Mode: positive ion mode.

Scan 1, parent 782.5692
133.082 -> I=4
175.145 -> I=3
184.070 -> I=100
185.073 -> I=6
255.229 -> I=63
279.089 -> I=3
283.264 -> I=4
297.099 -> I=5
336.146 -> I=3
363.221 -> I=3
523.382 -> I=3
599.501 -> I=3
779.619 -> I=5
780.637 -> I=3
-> The ion is C44H81NO8P+. Observed at 725 s.

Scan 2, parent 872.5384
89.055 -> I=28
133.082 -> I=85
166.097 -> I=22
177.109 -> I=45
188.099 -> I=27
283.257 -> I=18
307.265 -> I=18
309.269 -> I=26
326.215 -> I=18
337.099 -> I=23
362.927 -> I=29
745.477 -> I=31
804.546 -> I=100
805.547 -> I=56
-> Ion formula probably C47H80NNaO10P+. Another ion of the same compound would help confirm this. Observed at 796 s.

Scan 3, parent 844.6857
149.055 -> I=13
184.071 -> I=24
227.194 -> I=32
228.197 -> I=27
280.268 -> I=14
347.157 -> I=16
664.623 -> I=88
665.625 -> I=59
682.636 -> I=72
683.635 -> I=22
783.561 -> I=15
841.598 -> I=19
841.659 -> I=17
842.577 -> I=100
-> Ion formula probably C48H94NO10+. Observed at 668 s.

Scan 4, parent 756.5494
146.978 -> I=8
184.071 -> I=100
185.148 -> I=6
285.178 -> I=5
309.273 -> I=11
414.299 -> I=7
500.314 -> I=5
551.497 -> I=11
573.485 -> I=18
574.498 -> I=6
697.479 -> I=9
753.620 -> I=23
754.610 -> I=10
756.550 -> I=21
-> Ion formula probably C42H79NO8P+. Observed at 611 s.

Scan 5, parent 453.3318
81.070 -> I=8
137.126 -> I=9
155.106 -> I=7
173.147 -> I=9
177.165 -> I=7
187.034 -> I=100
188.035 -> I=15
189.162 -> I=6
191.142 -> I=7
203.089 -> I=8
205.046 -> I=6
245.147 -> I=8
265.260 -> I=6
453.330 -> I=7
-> Ion formula probably C28H46NaO3+. Another ion of the same compound would help confirm this. Some main peaks are unassigned, so the spectrum may be mixed. Observed at 651 s.

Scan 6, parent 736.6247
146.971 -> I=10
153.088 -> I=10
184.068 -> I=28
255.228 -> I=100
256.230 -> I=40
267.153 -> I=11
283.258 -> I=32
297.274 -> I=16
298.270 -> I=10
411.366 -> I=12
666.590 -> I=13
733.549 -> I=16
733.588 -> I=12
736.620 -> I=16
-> No confident match or formula. Observed at 718 s.

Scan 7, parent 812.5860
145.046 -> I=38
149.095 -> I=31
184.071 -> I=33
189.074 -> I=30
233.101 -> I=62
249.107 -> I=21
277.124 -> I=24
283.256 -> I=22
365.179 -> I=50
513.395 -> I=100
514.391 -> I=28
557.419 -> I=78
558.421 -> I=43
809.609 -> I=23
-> Unknown. Observed at 655 s.

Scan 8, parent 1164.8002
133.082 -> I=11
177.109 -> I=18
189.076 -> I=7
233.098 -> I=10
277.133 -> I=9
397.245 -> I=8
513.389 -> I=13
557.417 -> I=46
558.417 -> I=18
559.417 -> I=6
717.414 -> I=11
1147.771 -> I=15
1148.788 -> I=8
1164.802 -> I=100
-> Losses from the precursor: NH3 to 1147.771. Observed at 644 s.

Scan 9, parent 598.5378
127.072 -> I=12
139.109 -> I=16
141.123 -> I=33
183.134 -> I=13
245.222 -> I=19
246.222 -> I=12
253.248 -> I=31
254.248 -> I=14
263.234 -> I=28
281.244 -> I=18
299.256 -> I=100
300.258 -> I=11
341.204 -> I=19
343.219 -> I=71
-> C36H72NO5+; most likely C36H68O5 as [M+NH4]+. No structure assigned. Some main peaks are unassigned, so the spectrum may be mixed. Observed at 685 s.

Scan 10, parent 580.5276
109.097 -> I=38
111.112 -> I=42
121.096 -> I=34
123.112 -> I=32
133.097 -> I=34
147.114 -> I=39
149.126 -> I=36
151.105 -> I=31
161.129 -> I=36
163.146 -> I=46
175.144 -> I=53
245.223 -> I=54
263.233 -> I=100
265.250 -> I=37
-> Ion formula probably C36H70NO4+. Some main peaks are unassigned, so the spectrum may be mixed. Observed at 777 s.

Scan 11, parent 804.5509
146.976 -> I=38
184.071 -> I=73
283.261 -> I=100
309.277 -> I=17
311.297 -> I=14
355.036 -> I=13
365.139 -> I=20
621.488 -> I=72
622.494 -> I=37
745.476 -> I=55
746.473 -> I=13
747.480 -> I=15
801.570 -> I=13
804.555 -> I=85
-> C46H79NO8P+; most likely C46H78NO8P as [M+H]+. No structure assigned. Likely class: Glycerophospholipids. Estimated probability 0.75. Observed at 611 s.
Fragment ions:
  m/z 283.261 C18H35O2+
  m/z 309.277 C20H37O2+
  m/z 621.488 C41H65O4+
  m/z 745.476 C43H70O8P+ (C3H9N lost)
  m/z 746.473 C42H69NO8P+ (C4H10 lost)
  m/z 804.555 precursor

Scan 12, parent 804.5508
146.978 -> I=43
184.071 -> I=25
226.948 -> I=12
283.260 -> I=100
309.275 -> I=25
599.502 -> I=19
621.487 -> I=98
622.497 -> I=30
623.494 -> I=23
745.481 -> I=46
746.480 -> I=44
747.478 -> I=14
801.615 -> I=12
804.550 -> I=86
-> Ion formula probably C44H80NNaO8P+. Observed at 789 s.

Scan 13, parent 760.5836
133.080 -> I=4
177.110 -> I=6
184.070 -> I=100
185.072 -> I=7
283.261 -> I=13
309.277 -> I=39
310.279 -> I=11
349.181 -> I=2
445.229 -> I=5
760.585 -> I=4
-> The ion is C42H83NO8P+. Observed at 792 s.

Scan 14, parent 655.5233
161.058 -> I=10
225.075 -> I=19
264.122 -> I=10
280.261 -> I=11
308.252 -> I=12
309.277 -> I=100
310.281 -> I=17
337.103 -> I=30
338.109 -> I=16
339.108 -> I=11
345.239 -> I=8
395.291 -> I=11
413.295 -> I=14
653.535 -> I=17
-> Ion formula probably C37H71N2O7+. Observed at 673 s.

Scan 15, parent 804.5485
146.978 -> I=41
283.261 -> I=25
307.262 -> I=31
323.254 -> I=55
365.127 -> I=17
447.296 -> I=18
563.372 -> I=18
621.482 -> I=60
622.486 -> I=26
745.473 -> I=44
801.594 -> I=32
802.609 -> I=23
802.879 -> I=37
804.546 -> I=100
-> Ion formula probably C44H80NNaO8P+. Likely class: Glycerophospholipids. Estimated probability 0.69. Observed at 661 s.
Fragment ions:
  m/z 283.261 C18H35O2+
  m/z 307.262 C20H35O2+
  m/z 323.254 C18H36NaO3+
  m/z 563.372 C32H54NO5P+•
  m/z 745.473 C41H71NaO8P+ (C3H9N lost)
  m/z 804.546 precursor

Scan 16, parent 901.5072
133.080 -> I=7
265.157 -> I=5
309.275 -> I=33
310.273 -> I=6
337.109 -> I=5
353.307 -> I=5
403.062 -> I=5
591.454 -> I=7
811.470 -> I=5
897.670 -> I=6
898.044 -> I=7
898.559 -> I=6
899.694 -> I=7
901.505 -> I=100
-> Not annotated. Observed at 611 s.

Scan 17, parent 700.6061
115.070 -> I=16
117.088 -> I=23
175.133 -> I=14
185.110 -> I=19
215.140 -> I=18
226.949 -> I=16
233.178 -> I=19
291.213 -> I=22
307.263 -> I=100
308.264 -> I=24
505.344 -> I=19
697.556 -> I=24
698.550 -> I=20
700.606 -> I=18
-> Ion formula probably C41H82NO7+. Some main peaks are unassigned, so the spectrum may be mixed. Observed at 762 s.

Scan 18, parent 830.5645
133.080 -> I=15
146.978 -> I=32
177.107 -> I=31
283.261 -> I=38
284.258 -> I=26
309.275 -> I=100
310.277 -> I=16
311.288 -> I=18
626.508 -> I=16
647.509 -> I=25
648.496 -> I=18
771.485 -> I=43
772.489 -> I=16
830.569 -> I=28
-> C46H82NNaO8P+; most likely C46H82NO8P as [M+Na]+. No structure assigned. Likely class: Glycerophospholipids. Estimated probability 0.75. Observed at 792 s.
Fragment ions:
  m/z 283.261 C18H35O2+
  m/z 284.258 C17H34NO2+
  m/z 309.275 C18H38NaO2+
  m/z 830.569 precursor

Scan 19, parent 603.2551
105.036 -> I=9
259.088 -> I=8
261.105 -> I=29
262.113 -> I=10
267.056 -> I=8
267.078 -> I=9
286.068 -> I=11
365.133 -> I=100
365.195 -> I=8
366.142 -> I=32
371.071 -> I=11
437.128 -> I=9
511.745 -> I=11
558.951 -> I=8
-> Ion formula probably C33H40NaO9+. Estimated probability 0.57. Observed at 837 s.
Fragment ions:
  m/z 267.078 C18H12NaO+
  m/z 286.068 C12H14O8+•
  m/z 365.133 C20H22NaO5+
  m/z 365.195 C20H29O6+
  m/z 366.142 C20H23NaO5+•
  m/z 371.071 C17H16NaO8+

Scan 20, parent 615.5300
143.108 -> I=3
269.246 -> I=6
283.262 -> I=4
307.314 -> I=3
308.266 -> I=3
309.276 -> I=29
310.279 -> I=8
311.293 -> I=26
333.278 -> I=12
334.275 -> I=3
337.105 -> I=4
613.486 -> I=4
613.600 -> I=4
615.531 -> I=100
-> Ion formula probably C38H72NaO4+. Estimated probability 0.64. Observed at 781 s.
Fragment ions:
  m/z 269.246 C17H33O2+
  m/z 283.262 C18H35O2+
  m/z 309.276 C18H38NaO2+
  m/z 311.293 C20H39O2+
  m/z 333.278 C22H37O2+
  m/z 615.531 precursor

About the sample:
Source: Homo sapiens
Acquired on: maXis
Study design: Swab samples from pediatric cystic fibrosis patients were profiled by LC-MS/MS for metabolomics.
Method: maXis LC-MS/MS
Clinical group: pediatric cystic fibrosis
Project: Pediatric CF samples
Tags: Cystic fibrosis, pediatric
